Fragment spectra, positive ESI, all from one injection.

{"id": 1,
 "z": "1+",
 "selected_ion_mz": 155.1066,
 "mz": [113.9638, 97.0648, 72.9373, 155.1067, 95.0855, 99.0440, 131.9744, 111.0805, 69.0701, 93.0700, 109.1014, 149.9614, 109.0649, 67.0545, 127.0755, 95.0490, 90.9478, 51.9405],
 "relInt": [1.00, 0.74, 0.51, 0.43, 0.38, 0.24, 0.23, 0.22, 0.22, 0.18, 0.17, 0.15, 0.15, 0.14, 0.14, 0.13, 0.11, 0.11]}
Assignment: C9H15O2+; most likely C9H14O2 as [M+H]+. No structure assigned. Confidence 0.97. Eluted at 1.3 min.
Peak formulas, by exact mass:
  67.0545: C5H7+ (C4H8O2 lost)
  69.0701: C5H9+ (C4H6O2 lost)
  93.0700: C7H9+ (C2H6O2 lost)
  95.0490: C6H7O+ (C3H8O lost)
  95.0855: C7H11+ (C2H4O2 lost)
  97.0648: C6H9O+ (C3H6O lost)
  99.0440: C5H7O2+ (C4H8 lost)
  109.0649: C7H9O+ (C2H6O lost)
  109.1014: C8H13+ (CH2O2 lost)
  111.0805: C7H11O+ (C2H4O lost)
  127.0755: C7H11O2+ (C2H4 lost)
  155.1067: C9H15O2+ precursor

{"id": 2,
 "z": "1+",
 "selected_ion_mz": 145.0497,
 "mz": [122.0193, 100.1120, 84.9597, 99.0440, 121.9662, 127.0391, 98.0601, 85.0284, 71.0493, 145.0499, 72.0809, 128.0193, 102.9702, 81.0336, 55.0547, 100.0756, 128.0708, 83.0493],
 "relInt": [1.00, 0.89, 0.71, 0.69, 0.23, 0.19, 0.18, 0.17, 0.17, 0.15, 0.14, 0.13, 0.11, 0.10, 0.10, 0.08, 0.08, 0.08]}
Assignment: The ion is C6H9O4+. Much of the strong signal is not assigned to this ion. Eluted at 1.3 min.

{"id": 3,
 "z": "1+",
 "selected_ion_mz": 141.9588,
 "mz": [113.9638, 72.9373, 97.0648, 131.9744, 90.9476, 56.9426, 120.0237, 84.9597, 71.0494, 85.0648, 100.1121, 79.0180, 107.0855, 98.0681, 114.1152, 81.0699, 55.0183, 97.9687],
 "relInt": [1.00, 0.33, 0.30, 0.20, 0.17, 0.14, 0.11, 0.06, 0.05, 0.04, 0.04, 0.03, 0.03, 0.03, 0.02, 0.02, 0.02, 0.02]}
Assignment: Reads as iron adduct ion (FeC3H4NO2+). Confidence 0.97. Eluted at 1.3 min.

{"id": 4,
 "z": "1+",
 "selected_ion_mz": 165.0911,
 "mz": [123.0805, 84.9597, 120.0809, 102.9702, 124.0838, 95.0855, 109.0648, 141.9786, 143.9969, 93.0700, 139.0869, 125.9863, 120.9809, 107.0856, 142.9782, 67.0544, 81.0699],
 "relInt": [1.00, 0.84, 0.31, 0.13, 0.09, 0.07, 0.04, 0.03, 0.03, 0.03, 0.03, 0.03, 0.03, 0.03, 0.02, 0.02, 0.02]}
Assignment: Neutral losses: C2H2O to 123.0805. By mass alone: 123.0805 C8H11O+, 120.0809 C8H10N+, 95.0855 C7H11+. Eluted at 1.3 min.

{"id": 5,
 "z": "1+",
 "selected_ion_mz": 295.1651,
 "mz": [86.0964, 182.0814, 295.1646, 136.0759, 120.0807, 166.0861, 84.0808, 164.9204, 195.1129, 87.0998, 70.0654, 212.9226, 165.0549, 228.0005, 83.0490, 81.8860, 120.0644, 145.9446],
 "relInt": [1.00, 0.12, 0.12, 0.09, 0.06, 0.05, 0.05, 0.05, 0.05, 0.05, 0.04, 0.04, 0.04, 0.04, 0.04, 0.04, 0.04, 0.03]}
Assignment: [M+H]+ of C15H22N2O4; a weak lead is H-Leu-Tyr-OH, CC(C)CC(N)C(=O)NC(Cc1ccc(O)cc1)C(=O)O or something close to it. Likely class: Carboxylic acids and derivatives. Confidence 0.62. Eluted at 1.3 min.
Peak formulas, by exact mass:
  70.0654: C4H8N+
  84.0808: C5H10N+
  86.0964: C5H12N+
  120.0807: C8H10N+
  136.0759: C8H10NO+
  166.0861: C9H12NO2+
  182.0814: C9H12NO3+
  195.1129: C10H15N2O2+
  295.1646: C15H23N2O4+ precursor
Possible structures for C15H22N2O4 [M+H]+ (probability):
  H-Leu-Tyr-OH, CC(C)CC(N)C(=O)NC(Cc1ccc(O)cc1)C(=O)O: 62%
  Ile-Tyr, CCC(C)C(N)C(=O)NC(Cc1ccc(O)cc1)C(=O)O: 11%
  something else: 27%

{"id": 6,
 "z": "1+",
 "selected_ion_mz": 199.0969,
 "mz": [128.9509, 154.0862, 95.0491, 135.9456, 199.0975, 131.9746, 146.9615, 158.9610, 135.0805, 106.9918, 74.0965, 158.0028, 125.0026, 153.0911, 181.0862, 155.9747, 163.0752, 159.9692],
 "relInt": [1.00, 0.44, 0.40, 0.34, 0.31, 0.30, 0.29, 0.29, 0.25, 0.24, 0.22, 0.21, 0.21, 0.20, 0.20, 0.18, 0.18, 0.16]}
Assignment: Best ion formula, uncertain: C10H15O4+. This scan alone may not settle the call. Much of the strong signal is not assigned to this ion. Eluted at 1.3 min.

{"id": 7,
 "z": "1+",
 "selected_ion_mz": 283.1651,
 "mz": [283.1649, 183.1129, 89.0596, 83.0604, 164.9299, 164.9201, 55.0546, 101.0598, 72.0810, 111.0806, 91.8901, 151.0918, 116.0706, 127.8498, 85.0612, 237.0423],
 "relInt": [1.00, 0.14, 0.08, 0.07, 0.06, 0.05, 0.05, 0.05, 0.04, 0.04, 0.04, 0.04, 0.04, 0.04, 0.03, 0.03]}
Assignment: C14H23N2O4+; most likely C14H22N2O4 as [M+H]+. No structure assigned. This scan alone may not settle the call. Confidence 0.76. Eluted at 1.2 min.
Peak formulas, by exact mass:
  55.0546: C4H7+
  72.0810: C4H10N+
  83.0604: C4H7N2+
  101.0598: C5H9O2+
  111.0806: C7H11O+
  116.0706: C5H10NO2+
  183.1129: C9H15N2O2+
  283.1649: C14H23N2O4+ precursor

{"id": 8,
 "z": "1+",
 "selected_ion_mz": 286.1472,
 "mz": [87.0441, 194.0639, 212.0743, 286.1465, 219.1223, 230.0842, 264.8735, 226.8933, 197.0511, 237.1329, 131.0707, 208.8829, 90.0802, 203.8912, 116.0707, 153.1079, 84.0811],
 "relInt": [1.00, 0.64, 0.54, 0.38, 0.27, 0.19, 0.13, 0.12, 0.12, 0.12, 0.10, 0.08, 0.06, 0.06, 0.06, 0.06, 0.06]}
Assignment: C14H24NO3S+; most likely C14H23NO3S as [M+H]+. No structure assigned. This scan alone may not settle the call. Confidence 0.77. Eluted at 1.4 min.
Peak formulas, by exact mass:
  84.0811: C5H10N+
  87.0441: C4H7O2+
  116.0707: C5H10NO2+
  131.0707: C6H11O3+
  197.0511: C9H11NO2S+•
  212.0743: C10H14NO2S+ (C4H10O lost)
  230.0842: C10H16NO3S+ (C4H8 lost)
  286.1465: C14H24NO3S+ precursor

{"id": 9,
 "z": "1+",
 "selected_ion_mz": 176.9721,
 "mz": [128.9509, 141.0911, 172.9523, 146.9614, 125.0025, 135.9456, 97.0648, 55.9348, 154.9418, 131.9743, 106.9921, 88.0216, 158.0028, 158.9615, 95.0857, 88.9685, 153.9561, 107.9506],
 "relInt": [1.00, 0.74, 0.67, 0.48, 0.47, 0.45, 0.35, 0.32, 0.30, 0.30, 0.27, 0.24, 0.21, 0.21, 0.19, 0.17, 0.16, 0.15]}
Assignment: Likely inorganic or metal-containing ion. Confidence 0.80. Eluted at 1.3 min.

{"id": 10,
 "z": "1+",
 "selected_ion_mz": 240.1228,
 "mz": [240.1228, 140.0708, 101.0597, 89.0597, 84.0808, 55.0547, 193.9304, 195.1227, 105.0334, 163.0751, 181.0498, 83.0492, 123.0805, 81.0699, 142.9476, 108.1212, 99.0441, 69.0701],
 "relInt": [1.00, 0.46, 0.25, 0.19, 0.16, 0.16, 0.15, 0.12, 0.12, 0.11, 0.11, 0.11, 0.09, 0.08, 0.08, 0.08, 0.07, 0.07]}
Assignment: Best ion formula, uncertain: C12H18NO4+. Confidence 0.70. Eluted at 1.3 min.
Peak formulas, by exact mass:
  55.0547: C4H7+
  69.0701: C5H9+
  81.0699: C6H9+
  83.0492: C5H7O+
  84.0808: C5H10N+
  89.0597: C4H9O2+
  99.0441: C5H7O2+
  101.0597: C5H9O2+
  105.0334: C7H5O+
  123.0805: C8H11O+
  140.0708: C7H10NO2+
  163.0751: C10H11O2+ (C2H7NO2 lost)
  181.0498: C9H9O4+ (C3H9N lost)
  240.1228: C12H18NO4+ precursor

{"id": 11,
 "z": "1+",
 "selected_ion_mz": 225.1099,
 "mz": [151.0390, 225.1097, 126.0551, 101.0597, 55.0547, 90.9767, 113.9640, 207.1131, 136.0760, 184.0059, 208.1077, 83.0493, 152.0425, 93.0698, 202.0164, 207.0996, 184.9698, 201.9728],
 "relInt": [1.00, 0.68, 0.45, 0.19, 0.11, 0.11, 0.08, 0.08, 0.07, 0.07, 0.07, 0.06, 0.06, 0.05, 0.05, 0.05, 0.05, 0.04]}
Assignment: Best ion formula, uncertain: C10H18NaO4+. This scan alone may not settle the call. Much of the strong signal is not assigned to this ion. Eluted at 1.3 min.

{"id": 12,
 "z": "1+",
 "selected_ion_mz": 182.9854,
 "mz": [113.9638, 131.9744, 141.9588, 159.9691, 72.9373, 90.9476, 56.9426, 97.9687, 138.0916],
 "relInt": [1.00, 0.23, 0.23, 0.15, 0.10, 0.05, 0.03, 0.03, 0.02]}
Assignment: Likely inorganic or metal-containing ion. Confidence 0.80. Eluted at 1.3 min.

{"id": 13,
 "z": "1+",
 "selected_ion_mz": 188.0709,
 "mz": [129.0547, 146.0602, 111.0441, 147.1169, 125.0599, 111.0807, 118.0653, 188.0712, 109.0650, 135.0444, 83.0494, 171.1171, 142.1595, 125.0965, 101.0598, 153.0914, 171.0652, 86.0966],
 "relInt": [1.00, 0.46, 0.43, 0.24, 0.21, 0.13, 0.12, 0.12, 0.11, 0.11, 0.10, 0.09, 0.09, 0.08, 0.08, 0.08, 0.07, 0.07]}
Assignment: Best ion formula, uncertain: C11H10NO2+. This scan alone may not settle the call. Eluted at 1.2 min.

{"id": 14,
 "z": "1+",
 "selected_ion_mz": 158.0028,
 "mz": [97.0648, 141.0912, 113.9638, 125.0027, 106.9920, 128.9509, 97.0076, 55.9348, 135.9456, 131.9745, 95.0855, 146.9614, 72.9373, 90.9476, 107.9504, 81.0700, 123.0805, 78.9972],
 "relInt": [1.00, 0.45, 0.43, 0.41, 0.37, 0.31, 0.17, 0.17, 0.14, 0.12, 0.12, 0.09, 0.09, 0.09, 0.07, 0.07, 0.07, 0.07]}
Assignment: Reads as iron adduct ion (FeC5H10O2+). Confidence 0.97. Eluted at 1.2 min.

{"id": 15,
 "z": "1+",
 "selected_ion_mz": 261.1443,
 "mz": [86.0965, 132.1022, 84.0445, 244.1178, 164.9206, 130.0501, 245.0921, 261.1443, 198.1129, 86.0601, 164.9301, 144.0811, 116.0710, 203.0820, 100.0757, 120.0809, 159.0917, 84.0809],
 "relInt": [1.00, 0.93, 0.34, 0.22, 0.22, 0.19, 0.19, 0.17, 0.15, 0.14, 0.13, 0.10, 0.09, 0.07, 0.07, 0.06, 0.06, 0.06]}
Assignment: [M+H]+ of C11H20N2O5; a weak lead is gamma-Glutamylleucine, CC(C)CC(NC(=O)CCC(N)C(=O)O)C(=O)O or something close to it. Likely class: Carboxylic acids and derivatives. Confidence 0.56. Eluted at 1.2 min.
Peak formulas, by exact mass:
  84.0445: C4H6NO+
  84.0809: C5H10N+
  86.0601: C4H8NO+
  86.0965: C5H12N+
  100.0757: C5H10NO+
  116.0710: C5H10NO2+
  120.0809: C8H10N+
  130.0501: C5H8NO3+
  132.1022: C6H14NO2+
  144.0811: C10H10N+
  159.0917: C10H11N2+
  198.1129: C10H16NO3+ (CH5NO2 lost)
  244.1178: C11H18NO5+ (NH3 lost)
  261.1443: C11H21N2O5+ precursor
Possible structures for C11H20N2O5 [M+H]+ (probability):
  gamma-Glutamylleucine, CC(C)CC(NC(=O)CCC(N)C(=O)O)C(=O)O: 56%
  gamma-Glu-Ile, CCC(C)C(NC(=O)CCC(N)C(=O)O)C(=O)O: 9%
  something else: 35%
